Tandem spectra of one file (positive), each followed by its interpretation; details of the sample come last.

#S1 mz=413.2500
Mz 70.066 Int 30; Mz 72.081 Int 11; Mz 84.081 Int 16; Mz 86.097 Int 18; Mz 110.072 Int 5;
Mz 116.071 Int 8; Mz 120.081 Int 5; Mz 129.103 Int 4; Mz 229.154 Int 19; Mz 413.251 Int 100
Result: By mass alone: 129.103 C6H13N2O+, 120.081 C8H10N+, 116.071 C5H10NO2+, 110.072 C5H8N3+, 86.097 C5H12N+, 84.081 C5H10N+, 72.081 C4H10N+, 70.066 C4H8N+. Possible markers: 120.081 (phenylalanine immonium), 110.072 (histidine immonium), 86.097 (leucine or isoleucine immonium). Tentative formulas, best first: C18H33N6O5+ (80% of fragment height). Retention 2.9 min.

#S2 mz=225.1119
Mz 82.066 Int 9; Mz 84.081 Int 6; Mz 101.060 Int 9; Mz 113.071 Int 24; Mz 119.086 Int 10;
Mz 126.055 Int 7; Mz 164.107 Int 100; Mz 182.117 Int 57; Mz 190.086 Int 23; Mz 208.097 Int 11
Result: Composition C12H17O4+; not identified further. Another ion of the same compound would help confirm this. Much of the strong signal is not assigned to this ion. Retention 2.7 min.

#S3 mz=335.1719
Mz 70.066 Int 100 C4H8N+; Mz 72.081 Int 5 C4H10N+; Mz 84.081 Int 24 C5H10N+; Mz 86.097 Int 22 C5H12N+; Mz 112.087 Int 45 C5H10N3+;
Mz 116.071 Int 5 C5H10NO2+; Mz 120.081 Int 8 C8H10N+; Mz 130.086 Int 6 C6H12NO2+; Mz 150.055 Int 4 C8H8NO2+; Mz 166.087 Int 5 C9H12NO2+
Result: Best ion formula, uncertain: C16H23N4O4+. Retention 2.8 min.

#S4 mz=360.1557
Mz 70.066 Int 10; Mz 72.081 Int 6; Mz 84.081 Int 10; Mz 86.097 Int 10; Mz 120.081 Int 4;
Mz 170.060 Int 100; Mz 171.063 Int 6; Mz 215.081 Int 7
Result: By mass alone: 86.097 C5H12N+, 84.081 C5H10N+, 72.081 C4H10N+, 70.066 C4H8N+. Tentative formulas, best first: C18H22N3O5+ (87% of fragment height). Retention 2.9 min.

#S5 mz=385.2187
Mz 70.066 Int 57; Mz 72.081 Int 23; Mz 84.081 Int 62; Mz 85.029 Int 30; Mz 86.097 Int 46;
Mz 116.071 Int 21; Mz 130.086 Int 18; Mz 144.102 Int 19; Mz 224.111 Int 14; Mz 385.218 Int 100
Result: By mass alone: 144.102 C7H14NO2+, 130.086 C6H12NO2+, 116.071 C5H10NO2+, 86.097 C5H12N+, 84.081 C5H10N+, 72.081 C4H10N+, 70.066 C4H8N+. Possible markers: 86.097 (leucine or isoleucine immonium), 84.081 (lysine or pipecolate immonium), 70.066 (proline immonium). Retention 2.8 min.

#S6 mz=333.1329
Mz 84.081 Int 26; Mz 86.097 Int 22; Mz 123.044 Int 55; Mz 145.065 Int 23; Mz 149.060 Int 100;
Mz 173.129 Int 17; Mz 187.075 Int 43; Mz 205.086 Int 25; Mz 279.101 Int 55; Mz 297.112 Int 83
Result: Losses from the precursor: 2 H2O to 297.112, 3 H2O to 279.101, C6H10O4 to 187.075. By mass alone: 173.129 C8H17N2O2+, 123.044 C7H7O2+, 86.097 C5H12N+, 84.081 C5H10N+. Possible markers: 86.097 (leucine or isoleucine immonium), 84.081 (lysine or pipecolate immonium). Retention 2.7 min.

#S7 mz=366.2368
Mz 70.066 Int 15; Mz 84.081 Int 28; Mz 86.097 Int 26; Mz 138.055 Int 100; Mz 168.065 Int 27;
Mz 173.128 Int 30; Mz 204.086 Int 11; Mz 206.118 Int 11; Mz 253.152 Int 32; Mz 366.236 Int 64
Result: By mass alone: 138.055 C7H8NO2+, 86.097 C5H12N+, 84.081 C5H10N+, 70.066 C4H8N+. Possible markers: 86.097 (leucine or isoleucine immonium), 84.081 (lysine or pipecolate immonium), 70.066 (proline immonium). Retention 2.9 min.

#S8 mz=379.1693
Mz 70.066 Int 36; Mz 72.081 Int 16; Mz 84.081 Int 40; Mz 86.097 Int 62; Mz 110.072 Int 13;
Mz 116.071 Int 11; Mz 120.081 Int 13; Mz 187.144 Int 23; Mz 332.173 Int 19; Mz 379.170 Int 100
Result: By mass alone: 120.081 C8H10N+, 116.071 C5H10NO2+, 110.072 C5H8N3+, 86.097 C5H12N+, 84.081 C5H10N+, 72.081 C4H10N+, 70.066 C4H8N+. Possible markers: 120.081 (phenylalanine immonium), 110.072 (histidine immonium), 86.097 (leucine or isoleucine immonium). Retention 2.9 min.

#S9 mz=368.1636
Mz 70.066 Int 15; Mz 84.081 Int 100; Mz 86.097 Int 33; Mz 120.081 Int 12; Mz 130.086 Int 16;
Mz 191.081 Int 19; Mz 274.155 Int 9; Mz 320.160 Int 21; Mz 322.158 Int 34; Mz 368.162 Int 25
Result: Losses from the precursor: CH4S to 320.160. By mass alone: 130.086 C6H12NO2+, 120.081 C8H10N+, 86.097 C5H12N+, 84.081 C5H10N+, 70.066 C4H8N+. Possible markers: 86.097 (leucine or isoleucine immonium), 84.081 (lysine or pipecolate immonium). Retention 2.8 min.

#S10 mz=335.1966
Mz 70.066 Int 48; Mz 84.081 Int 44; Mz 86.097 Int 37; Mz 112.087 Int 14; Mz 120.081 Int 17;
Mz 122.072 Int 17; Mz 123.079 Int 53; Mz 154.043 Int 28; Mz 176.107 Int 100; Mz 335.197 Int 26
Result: By mass alone: 122.072 C6H8N3+, 120.081 C8H10N+, 112.087 C5H10N3+, 86.097 C5H12N+, 84.081 C5H10N+, 70.066 C4H8N+. Possible markers: 120.081 (phenylalanine immonium), 86.097 (leucine or isoleucine immonium), 84.081 (lysine or pipecolate immonium). Retention 2.9 min.

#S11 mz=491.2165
Mz 70.066 Int 18 C4H8N+; Mz 84.081 Int 13 C5H10N+; Mz 86.097 Int 11 C5H12N+; Mz 116.071 Int 6 C5H10NO2+; Mz 120.081 Int 7 C8H10N+;
Mz 210.127 Int 24; Mz 257.089 Int 100 C9H13N4O5+; Mz 258.093 Int 7; Mz 317.153 Int 5 C14H25N2O4S+; Mz 386.171 Int 7 C20H24N3O5+
Result: Best ion formula, uncertain: C20H35N4O8S+. This spectrum alone may not be enough to confirm it. Retention 2.9 min.

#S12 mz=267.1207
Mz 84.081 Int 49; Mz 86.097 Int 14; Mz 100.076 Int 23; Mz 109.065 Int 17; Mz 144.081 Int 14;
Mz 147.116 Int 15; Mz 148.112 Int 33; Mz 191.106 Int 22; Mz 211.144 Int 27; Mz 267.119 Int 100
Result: By mass alone: 148.112 C10H14N+, 144.081 C10H10N+, 109.065 C7H9O+, 100.076 C5H10NO+, 86.097 C5H12N+, 84.081 C5H10N+. Possible markers: 86.097 (leucine or isoleucine immonium), 84.081 (lysine or pipecolate immonium). Retention 2.8 min.

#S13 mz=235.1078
Mz 147.092 Int 14 C9H11N2+ (C3H4O3 lost); Mz 161.107 Int 4 C10H13N2+ (C2H2O3 lost); Mz 173.071 Int 4 C10H9N2O+ (C2H6O2 lost); Mz 189.102 Int 14 C11H13N2O+ (CH2O2 lost); Mz 191.081 Int 62 C10H11N2O2+ (C2H4O lost);
Mz 217.097 Int 76 C12H13N2O2+ (H2O lost); Mz 218.100 Int 5; Mz 235.107 Int 100 precursor
Result: [M+H]+ of C12H14N2O3; best candidate, uncertain: 4-(2-hydroxyethyl)-6,7-dimethyl-1H-quinoxaline-2,3-dione, Cc1cc2[nH]c(=O)c(=O)n(CCO)c2cc1C. Retention 2.9 min.
Structure candidates for C12H14N2O3 [M+H]+, most likely first: 4-(2-hydroxyethyl)-6,7-dimethyl-1H-quinoxaline-2,3-dione, Cc1cc2[nH]c(=O)c(=O)n(CCO)c2cc1C (56%) | something else (44%)

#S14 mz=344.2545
Mz 70.066 Int 6 C4H8N+; Mz 72.081 Int 40 C4H10N+; Mz 84.081 Int 7 C5H10N+; Mz 86.097 Int 100 C5H12N+; Mz 132.102 Int 7 C6H14NO2+;
Mz 185.165 Int 63 C10H21N2O+; Mz 186.168 Int 4; Mz 213.159 Int 24 C11H21N2O2+; Mz 231.170 Int 5 C11H23N2O3+
Result: Tentatively Val-Leu-Ile, CCC(C)C(NC(=O)C(CC(C)C)NC(=O)C(N)C(C)C)C(=O)O or a related isomer (C17H33N3O4, [M+H]+). Retention 2.9 min.
Structure candidates for C17H33N3O4 [M+H]+, most likely first: Val-Ile-Ile, CCC(C)C(NC(=O)C(NC(=O)C(N)C(C)C)C(C)CC)C(=O)O (6%) | Val-Ile-Leu, CCC(C)C(NC(=O)C(N)C(C)C)C(=O)NC(CC(C)C)C(=O)O (4%) | Val-Leu-Ile, CCC(C)C(NC(=O)C(CC(C)C)NC(=O)C(N)C(C)C)C(=O)O (3%) | something else (87%)

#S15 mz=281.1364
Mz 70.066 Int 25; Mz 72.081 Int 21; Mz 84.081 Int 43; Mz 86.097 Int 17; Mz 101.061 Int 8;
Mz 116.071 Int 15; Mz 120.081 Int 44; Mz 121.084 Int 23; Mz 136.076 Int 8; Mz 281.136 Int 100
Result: By mass alone: 136.076 C8H10NO+, 120.081 C8H10N+, 116.071 C5H10NO2+, 86.097 C5H12N+, 84.081 C5H10N+, 72.081 C4H10N+, 70.066 C4H8N+. Possible markers: 136.076 (tyrosine immonium), 120.081 (phenylalanine immonium), 86.097 (leucine or isoleucine immonium). Retention 2.6 min.

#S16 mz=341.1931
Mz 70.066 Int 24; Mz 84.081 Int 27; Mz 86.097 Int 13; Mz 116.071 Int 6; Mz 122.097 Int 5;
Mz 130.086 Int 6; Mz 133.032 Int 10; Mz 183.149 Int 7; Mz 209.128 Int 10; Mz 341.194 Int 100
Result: By mass alone: 130.086 C6H12NO2+, 122.097 C8H12N+, 116.071 C5H10NO2+, 86.097 C5H12N+, 84.081 C5H10N+, 70.066 C4H8N+. Possible markers: 86.097 (leucine or isoleucine immonium), 84.081 (lysine or pipecolate immonium), 70.066 (proline immonium). Retention 2.8 min.

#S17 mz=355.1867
Mz 70.066 Int 14 C4H8N+; Mz 84.081 Int 17 C5H10N+; Mz 86.097 Int 16 C5H12N+; Mz 150.091 Int 14 C9H12NO+; Mz 178.086 Int 94 C10H12NO2+;
Mz 206.081 Int 99 C11H12NO3+; Mz 224.092 Int 100 C11H14NO4+; Mz 337.175 Int 94 C17H25N2O5+ (H2O lost); Mz 338.179 Int 10; Mz 355.184 Int 28 precursor
Result: Best ion formula, uncertain: C17H27N2O6+. Retention 2.8 min.

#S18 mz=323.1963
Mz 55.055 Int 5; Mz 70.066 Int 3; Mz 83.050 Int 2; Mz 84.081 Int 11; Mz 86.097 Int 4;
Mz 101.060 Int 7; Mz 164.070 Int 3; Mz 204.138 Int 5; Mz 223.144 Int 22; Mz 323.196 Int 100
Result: Tentative formulas, best first: C17H27N2O4+ (70% of fragment height). If C17H27N2O4+: main product ions: 223.144 C12H19N2O2+, 204.138 C13H18NO+, 164.070 C9H10NO2+, 101.060 C5H9O2+, 86.097 C5H12N+, 84.081 C5H10N+, 83.050 C5H7O+, 70.066 C4H8N+, 55.055 C4H7+. Retention 2.8 min.

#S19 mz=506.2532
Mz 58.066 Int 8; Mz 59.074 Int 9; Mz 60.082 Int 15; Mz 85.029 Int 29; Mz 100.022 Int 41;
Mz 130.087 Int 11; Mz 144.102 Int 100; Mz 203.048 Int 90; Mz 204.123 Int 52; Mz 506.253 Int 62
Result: By mass alone: 144.102 C7H14NO2+, 130.087 C6H12NO2+, 85.029 C4H5O2+. Possible markers: 85.029 (the acylcarnitine marker). Retention 2.8 min.

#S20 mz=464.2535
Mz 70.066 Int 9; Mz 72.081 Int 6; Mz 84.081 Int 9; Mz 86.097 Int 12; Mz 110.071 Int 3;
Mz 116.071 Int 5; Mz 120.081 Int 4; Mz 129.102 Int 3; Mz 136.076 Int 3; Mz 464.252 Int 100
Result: Tentative formulas, best first: C27H34N3O4+ (80% of fragment height). The first would be C27H33N3O4 as [M+H]+. If C27H34N3O4+: assigned ions: 136.076 C8H10NO+, 129.102 C6H13N2O+, 120.081 C8H10N+, 116.071 C5H10NO2+, 110.071 C5H8N3+, 86.097 C5H12N+, 84.081 C5H10N+, 72.081 C4H10N+, 70.066 C4H8N+. Retention 2.8 min.

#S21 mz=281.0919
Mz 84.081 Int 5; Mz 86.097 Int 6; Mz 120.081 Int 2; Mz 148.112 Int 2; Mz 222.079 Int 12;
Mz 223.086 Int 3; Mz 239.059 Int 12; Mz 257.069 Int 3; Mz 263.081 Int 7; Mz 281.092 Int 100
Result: Likely formula C16H12N2O3 ([M+H]+, ion C16H13N2O3+). Retention 2.7 min.

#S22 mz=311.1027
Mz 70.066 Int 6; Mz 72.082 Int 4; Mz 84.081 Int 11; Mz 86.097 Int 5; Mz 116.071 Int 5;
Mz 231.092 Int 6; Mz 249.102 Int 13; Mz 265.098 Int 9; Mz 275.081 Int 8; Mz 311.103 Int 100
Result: Losses from the precursor: CH2O2 to 265.098. By mass alone: 116.071 C5H10NO2+, 86.097 C5H12N+, 84.081 C5H10N+, 70.066 C4H8N+. Possible markers: 86.097 (leucine or isoleucine immonium), 84.081 (lysine or pipecolate immonium), 70.066 (proline immonium). Retention 2.8 min.

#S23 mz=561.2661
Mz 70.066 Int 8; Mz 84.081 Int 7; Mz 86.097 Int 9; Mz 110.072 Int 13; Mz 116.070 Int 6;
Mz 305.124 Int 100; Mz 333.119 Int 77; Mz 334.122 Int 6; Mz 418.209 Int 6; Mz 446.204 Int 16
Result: By mass alone: 116.070 C5H10NO2+, 110.072 C5H8N3+, 86.097 C5H12N+, 84.081 C5H10N+, 70.066 C4H8N+. Tentative formulas, best first: C26H37N6O8+ (88% of fragment height). Retention 2.8 min.

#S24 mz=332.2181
Mz 84.081 Int 30 C5H10N+; Mz 86.097 Int 48 C5H12N+; Mz 123.044 Int 51 C7H7O2+; Mz 145.064 Int 20 C10H9O+; Mz 149.060 Int 100 C9H9O2+;
Mz 173.128 Int 77 C8H17N2O2+; Mz 187.075 Int 44; Mz 205.085 Int 22; Mz 279.101 Int 62; Mz 297.112 Int 89
Result: Tentatively Ser-Ile-Ile, CCC(C)C(NC(=O)C(NC(=O)C(N)CO)C(C)CC)C(=O)O or a related isomer (C15H29N3O5, [M+H]+). Retention 2.6 min.
Structure candidates for C15H29N3O5 [M+H]+, most likely first: Ser-Ile-Ile, CCC(C)C(NC(=O)C(NC(=O)C(N)CO)C(C)CC)C(=O)O (8%) | Ser-Leu-Leu, CC(C)CC(NC(=O)C(CC(C)C)NC(=O)C(N)CO)C(=O)O (4%) | Ser-Ile-Leu, CCC(C)C(NC(=O)C(N)CO)C(=O)NC(CC(C)C)C(=O)O (3%) | something else (85%)

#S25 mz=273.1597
Mz 69.071 Int 2 C5H9+; Mz 70.066 Int 5 C4H8N+; Mz 72.081 Int 3 C4H10N+; Mz 84.081 Int 27 C5H10N+; Mz 86.097 Int 3 C5H12N+;
Mz 114.091 Int 2 C6H12NO+; Mz 162.055 Int 5 C9H8NO2+; Mz 173.107 Int 15 C11H13N2+; Mz 256.228 Int 2; Mz 273.159 Int 100 precursor
Result: Best ion formula, uncertain: C16H21N2O2+. A better scan would help confirm this. Retention 2.7 min.

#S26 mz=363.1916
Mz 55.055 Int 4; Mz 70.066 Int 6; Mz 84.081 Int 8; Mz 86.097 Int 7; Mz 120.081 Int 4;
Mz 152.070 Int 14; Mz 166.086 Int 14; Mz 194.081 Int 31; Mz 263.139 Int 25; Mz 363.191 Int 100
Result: By mass alone: 120.081 C8H10N+, 86.097 C5H12N+, 84.081 C5H10N+, 70.066 C4H8N+. Possible markers: 86.097 (leucine or isoleucine immonium), 84.081 (lysine or pipecolate immonium), 70.066 (proline immonium). Tentative formulas, best first: C19H27N2O5+ (79% of fragment height). Retention 2.9 min.

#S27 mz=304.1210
Mz 70.066 Int 26 C4H8N+; Mz 84.081 Int 57 C5H10N+; Mz 93.070 Int 35 C7H9+; Mz 146.027 Int 66 C5H8NO2S+; Mz 158.027 Int 25 C6H8NO2S+;
Mz 180.101 Int 28 C10H14NO2+; Mz 226.089 Int 27 C11H16NO2S+ (C2H6O3 lost); Mz 240.104 Int 27; Mz 286.111 Int 52 C13H20NO4S+ (H2O lost); Mz 304.121 Int 100 precursor
Result: Likely formula C13H21NO5S ([M+H]+, ion C13H22NO5S+). Class: Carboxylic acids and derivatives. Retention 2.8 min.

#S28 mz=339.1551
Mz 69.034 Int 8 C4H5O+; Mz 70.066 Int 7 C4H8N+; Mz 81.034 Int 11 C5H5O+; Mz 84.081 Int 9 C5H10N+; Mz 86.097 Int 6 C5H12N+;
Mz 120.081 Int 8 C8H10N+; Mz 134.096 Int 9 C9H12N+; Mz 205.097 Int 100 C11H13N2O2+; Mz 321.144 Int 28 C16H21N2O5+ (H2O lost); Mz 339.152 Int 32 precursor
Result: Likely formula C16H22N2O6 ([M+H]+, ion C16H23N2O6+). Retention 2.8 min.
Structure candidates for C16H22N2O6 [M+H]+, most likely first: Cc1cc2c(cc1C)n(CC(O)C(O)C(O)CO)c(=O)c(=O)n2C (in silico) (17%) | something else (83%)

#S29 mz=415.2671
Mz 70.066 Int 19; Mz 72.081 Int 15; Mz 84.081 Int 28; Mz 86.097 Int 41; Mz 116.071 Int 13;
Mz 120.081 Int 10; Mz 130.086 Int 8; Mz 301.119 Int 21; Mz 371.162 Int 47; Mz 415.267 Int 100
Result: By mass alone: 130.086 C6H12NO2+, 120.081 C8H10N+, 116.071 C5H10NO2+, 86.097 C5H12N+, 84.081 C5H10N+, 72.081 C4H10N+, 70.066 C4H8N+. Possible markers: 120.081 (phenylalanine immonium), 86.097 (leucine or isoleucine immonium), 84.081 (lysine or pipecolate immonium). Retention 2.9 min.

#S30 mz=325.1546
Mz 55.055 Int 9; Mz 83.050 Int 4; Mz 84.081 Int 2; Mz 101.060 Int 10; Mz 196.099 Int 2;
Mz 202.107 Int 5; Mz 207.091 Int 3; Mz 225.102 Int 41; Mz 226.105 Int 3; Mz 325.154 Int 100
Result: Tentative formulas, best first: C19H21N2O3+ (73% of fragment height). The first would be C19H20N2O3 as [M+H]+. If C19H21N2O3+: assigned ions: 225.102 C14H13N2O+, 207.091 C14H11N2+, 101.060 C5H9O2+, 84.081 C5H10N+, 83.050 C5H7O+, 55.055 C4H7+. Retention 2.7 min.

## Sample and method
Species: Rattus norvegicus
MS platform: Q Exactive
Method: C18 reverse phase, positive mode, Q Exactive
Material: feces
Treatment: prebiotic diet (GOS and polydextrose)
Extract: methanol-water methanol-water (1:1)
Strain: Sprague Dawley
Latitude and longitude as deposited: 42.06 N, 87.67 W
Time: time point 1
Dataset: ONR Primary - Stool and Plasma
Accession: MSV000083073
